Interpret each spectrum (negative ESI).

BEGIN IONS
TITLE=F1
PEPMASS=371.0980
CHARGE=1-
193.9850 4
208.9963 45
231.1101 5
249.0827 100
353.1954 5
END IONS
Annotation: Ion formula probably C16H19O10-. Eluted at 41.1 min. CE 35.

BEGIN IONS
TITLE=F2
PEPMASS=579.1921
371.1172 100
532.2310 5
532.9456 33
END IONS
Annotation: Ion formula probably C24H35O16-. This scan alone may not settle the call. Eluted at 41.1 min. CE 35.

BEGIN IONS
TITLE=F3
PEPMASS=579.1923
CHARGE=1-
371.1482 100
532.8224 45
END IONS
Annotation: Ion formula probably C24H35O16-. This scan alone may not settle the call. Eluted at 41.1 min. CE 35.

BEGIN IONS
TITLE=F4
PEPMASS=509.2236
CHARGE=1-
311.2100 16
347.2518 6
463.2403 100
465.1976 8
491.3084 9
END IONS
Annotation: The ion is C22H37O13-. This scan alone may not settle the call. Some main peaks are unassigned, so the spectrum may be mixed. Eluted at 41.1 min. CE 35.

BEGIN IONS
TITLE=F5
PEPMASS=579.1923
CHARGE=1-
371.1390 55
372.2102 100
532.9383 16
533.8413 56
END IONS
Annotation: Ion formula probably C24H35O16-. This scan alone may not settle the call. Some main peaks are unassigned, so the spectrum may be mixed. Eluted at 41.1 min. CE 35.

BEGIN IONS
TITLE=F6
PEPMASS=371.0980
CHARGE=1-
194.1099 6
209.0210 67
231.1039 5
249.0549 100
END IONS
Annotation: Ion formula probably C16H19O10-. This scan alone may not settle the call. Some main peaks are unassigned, so the spectrum may be mixed. Eluted at 41.2 min. CE 35.

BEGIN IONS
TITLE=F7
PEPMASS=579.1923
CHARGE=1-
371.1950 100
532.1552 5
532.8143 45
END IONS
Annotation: Ion formula probably C24H35O16-. This scan alone may not settle the call. Eluted at 41.1 min. CE 35.

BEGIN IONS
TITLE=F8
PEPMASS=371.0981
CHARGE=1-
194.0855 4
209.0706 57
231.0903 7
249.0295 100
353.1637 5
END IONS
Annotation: Ion formula probably C16H19O10-. This scan alone may not settle the call. Some main peaks are unassigned, so the spectrum may be mixed. Eluted at 41.1 min. CE 35.

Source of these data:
Listed for the study as a whole: Petroselinum crispum, blank sample
MS platform: LTQ-FT (Thermo Fisher Scientific)
Sample metadata: tissue: root; treatment: cultivation shelf grown; organism: Petroselinum crispum; cultivar: Paramount
Study: LC-MS analysis of parsley
Accession: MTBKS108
